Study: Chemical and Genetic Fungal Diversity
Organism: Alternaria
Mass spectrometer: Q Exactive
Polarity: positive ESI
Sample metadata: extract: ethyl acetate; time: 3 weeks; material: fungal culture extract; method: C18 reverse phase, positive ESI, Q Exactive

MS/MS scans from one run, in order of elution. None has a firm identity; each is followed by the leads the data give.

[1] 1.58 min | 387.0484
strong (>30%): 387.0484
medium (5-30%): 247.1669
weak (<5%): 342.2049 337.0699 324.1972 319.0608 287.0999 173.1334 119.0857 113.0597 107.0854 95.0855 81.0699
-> Low-mass fragments fit 119.0857 C9H11+, 113.0597 C6H9O2+, 107.0854 C8H11+, 95.0855 C7H11+, 81.0699 C6H9+.

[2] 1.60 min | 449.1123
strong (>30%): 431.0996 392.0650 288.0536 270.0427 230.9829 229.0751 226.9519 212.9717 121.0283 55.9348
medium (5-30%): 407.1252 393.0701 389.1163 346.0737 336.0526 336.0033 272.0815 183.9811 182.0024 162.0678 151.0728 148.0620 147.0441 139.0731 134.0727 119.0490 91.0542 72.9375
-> Low-mass fragments fit 148.0620 C6H6N5+, 91.0542 C7H7+. Often a marker: 91.0542 (benzyl or tropylium); isomers are possible.

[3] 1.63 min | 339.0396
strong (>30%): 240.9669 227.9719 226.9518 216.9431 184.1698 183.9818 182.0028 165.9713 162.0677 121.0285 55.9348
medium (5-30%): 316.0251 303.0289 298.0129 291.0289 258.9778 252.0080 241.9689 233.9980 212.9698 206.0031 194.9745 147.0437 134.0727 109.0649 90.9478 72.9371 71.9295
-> Reads as iron adduct ion (FeC13H17NO6+). Estimated probability 0.80.

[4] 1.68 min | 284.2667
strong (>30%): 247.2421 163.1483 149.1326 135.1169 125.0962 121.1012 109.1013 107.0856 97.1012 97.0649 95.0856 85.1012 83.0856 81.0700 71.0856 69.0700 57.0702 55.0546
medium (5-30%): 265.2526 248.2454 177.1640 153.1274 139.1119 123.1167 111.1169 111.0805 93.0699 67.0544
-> Tentative composition C18H35O2+. What was isolated is the M+1 isotope of that ion. Estimated probability 0.59.

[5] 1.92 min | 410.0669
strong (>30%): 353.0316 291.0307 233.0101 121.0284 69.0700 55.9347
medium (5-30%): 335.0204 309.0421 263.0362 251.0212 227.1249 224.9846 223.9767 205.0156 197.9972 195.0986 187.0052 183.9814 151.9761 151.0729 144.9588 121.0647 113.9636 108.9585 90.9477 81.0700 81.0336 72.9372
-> Low-mass fragments fit 121.0647 C8H9O+, 81.0700 C6H9+, 81.0336 C5H5O+, 69.0700 C5H9+.

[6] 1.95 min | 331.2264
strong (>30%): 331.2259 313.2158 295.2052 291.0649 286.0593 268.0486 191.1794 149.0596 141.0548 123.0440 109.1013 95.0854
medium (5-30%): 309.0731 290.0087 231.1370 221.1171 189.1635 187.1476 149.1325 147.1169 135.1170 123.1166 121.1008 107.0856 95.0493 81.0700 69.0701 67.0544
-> Ion C21H31O3+, likely [M+H]+ of C21H30O3; structure open. Estimated probability 0.84.
Peaks: 67.0544 C5H7+; 69.0701 C5H9+; 81.0700 C6H9+; 95.0493 C6H7O+; 95.0854 C7H11+; 107.0856 C8H11+; 109.1013 C8H13+; 123.0440 C7H7O2+; 123.1166 C9H15+; 135.1170 C10H15+ (loss of C11H16O3); 141.0548 C7H9O3+ (loss of C14H22); 147.1169 C11H15+ (loss of C10H16O3); 149.0596 C9H9O2+ (loss of C12H22O); 149.1325 C11H17+ (loss of C10H14O3); 187.1476 C14H19+ (loss of C7H12O3); 189.1635 C14H21+ (loss of C7H10O3); 191.1794 C14H23+ (loss of C7H8O3); 221.1171 C13H17O3+ (loss of C8H14); 295.2052 C21H27O+ (loss of 2 H2O); 313.2158 C21H29O2+ (loss of H2O); 331.2259 C21H31O3+ precursor

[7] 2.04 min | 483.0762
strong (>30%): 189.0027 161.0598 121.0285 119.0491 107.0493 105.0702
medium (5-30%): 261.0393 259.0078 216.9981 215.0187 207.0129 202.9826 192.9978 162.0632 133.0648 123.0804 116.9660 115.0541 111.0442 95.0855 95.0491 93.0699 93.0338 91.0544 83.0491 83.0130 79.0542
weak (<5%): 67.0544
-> Candidate ion formulas, none certain: C20H19O14+ (100% of fragment height); C14H20N4O13P+ (100% of fragment height). Assuming C20H19O14+: main product ions: 261.0393 C13H9O6+, 259.0078 C9H7O9+, 216.9981 C7H5O8+, 215.0187 C8H7O7+, 207.0129 C6H7O8+, 192.9978 C5H5O8+, 189.0027 C6H5O7+, 161.0598 C10H9O2+, 133.0648 C9H9O+, 123.0804 C8H11O+, 121.0285 C7H5O2+, 119.0491 C8H7O+, 115.0541 C9H7+, 111.0442 C6H7O2+, 107.0493 C7H7O+, 105.0702 C8H9+, 95.0855 C7H11+, 95.0491 C6H7O+, 93.0699 C7H9+, 93.0338 C6H5O+, 91.0544 C7H7+, 83.0491 C5H7O+, 83.0130 C4H3O2+, 79.0542 C6H7+, 67.0544 C5H7+.

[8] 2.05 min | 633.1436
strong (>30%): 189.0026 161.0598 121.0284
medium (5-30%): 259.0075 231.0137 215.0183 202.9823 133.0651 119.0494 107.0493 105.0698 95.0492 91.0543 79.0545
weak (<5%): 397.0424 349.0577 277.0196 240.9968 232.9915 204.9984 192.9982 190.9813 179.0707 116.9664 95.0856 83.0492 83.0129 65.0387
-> Low-mass fragments fit 107.0493 C7H7O+, 105.0698 C8H9+, 95.0492 C6H7O+, 91.0543 C7H7+, 79.0545 C6H7+.

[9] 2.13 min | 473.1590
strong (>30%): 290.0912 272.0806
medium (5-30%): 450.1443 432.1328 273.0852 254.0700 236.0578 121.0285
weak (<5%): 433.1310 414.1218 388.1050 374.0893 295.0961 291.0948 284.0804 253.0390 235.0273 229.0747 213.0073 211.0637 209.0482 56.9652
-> Candidate ion formulas, none certain: C20H29N2O9S+ (86% of fragment height). Assuming C20H29N2O9S+: main product ions: 432.1328 C18H26NO9S+, 290.0912 C8H20NO8S+, 272.0806 C8H18NO7S+, 254.0700 C8H16NO6S+, 121.0285 C7H5O2+.

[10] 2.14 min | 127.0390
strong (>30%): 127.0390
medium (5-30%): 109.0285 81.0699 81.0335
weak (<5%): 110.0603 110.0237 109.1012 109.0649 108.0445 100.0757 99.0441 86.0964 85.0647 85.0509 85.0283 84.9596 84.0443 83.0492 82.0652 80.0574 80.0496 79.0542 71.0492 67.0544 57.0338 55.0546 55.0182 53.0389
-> Mass differences fit H2O to 109.0285, CO to 99.0441, C2H2O to 85.0283, CH2O2 to 81.0335. Low-mass fragments fit 109.0285 C6H5O2+, 99.0441 C5H7O2+, 85.0283 C4H5O2+, 83.0492 C5H7O+, 81.0335 C5H5O+, 79.0542 C6H7+, 71.0492 C4H7O+, 67.0544 C5H7+, 57.0338 C3H5O+, 55.0546 C4H7+, 55.0182 C3H3O+, 53.0389 C4H5+.

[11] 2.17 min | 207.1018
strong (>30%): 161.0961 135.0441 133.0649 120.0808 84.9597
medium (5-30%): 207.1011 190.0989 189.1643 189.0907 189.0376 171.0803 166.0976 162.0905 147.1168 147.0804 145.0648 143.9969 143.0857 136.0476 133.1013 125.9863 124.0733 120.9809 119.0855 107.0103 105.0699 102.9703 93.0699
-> Mass differences fit H2O to 189.0907, 2 H2O to 171.0803, CH2O2 to 161.0961, C2H4O2 to 147.0804. Low-mass fragments fit 166.0976 C8H12N3O+, 147.1168 C11H15+, 143.0857 C11H11+, 133.1013 C10H13+, 119.0855 C9H11+, 105.0699 C8H9+, 93.0699 C7H9+.

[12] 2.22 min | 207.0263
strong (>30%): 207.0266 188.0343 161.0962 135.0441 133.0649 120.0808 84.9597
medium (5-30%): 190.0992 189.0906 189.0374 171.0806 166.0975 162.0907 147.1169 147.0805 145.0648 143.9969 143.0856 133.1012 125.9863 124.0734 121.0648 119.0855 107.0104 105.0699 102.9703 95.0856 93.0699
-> Not annotated.

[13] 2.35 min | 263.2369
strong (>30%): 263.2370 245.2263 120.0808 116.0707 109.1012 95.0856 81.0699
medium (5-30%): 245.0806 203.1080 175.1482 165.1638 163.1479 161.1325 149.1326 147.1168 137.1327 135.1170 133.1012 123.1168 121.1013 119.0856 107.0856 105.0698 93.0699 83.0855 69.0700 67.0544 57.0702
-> Mass differences fit H2O to 245.2263. Low-mass fragments fit 165.1638 C12H21+, 163.1479 C12H19+, 161.1325 C12H17+, 149.1326 C11H17+, 147.1168 C11H15+, 137.1327 C10H17+, 135.1170 C10H15+, 133.1012 C10H13+, 123.1168 C9H15+, 119.0856 C9H11+, 109.1012 C8H13+, 107.0856 C8H11+, 105.0698 C8H9+, 95.0856 C7H11+, 93.0699 C7H9+, 83.0855 C6H11+, 81.0699 C6H9+, 69.0700 C5H9+, 67.0544 C5H7+, 57.0702 C4H9+.

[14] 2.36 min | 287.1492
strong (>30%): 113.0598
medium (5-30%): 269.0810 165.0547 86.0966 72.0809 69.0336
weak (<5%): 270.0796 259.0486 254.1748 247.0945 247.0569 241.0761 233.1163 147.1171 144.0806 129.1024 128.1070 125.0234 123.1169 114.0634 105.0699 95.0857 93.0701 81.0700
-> Tentatively C=C(C)C(=O)OCCOCCOCCOC(=O)C(=C)C (C14H22O6, [M+H]+). Estimated probability 0.63.
Structure candidates for C14H22O6 [M+H]+, most likely first: C=C(C)C(=O)OCCOCCOCCOC(=O)C(=C)C 63%; something else 37%
Peaks: 69.0336 C4H5O+; 113.0598 C6H9O2+ (loss of C8H14O4)

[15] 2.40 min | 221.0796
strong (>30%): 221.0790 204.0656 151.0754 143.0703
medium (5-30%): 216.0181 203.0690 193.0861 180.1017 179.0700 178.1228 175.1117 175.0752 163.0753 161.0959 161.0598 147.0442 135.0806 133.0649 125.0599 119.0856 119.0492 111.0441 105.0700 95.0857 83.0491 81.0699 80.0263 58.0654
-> Mass differences fit H2O to 203.0690, C2H2O to 179.0700, CH2O2 to 175.0752, C2H4O2 to 161.0598. Low-mass fragments fit 143.0703 C7H11O3+, 135.0806 C9H11O+, 125.0599 C7H9O2+, 119.0856 C9H11+, 111.0441 C6H7O2+, 105.0700 C8H9+, 95.0857 C7H11+, 83.0491 C5H7O+, 81.0699 C6H9+, 58.0654 C3H8N+.
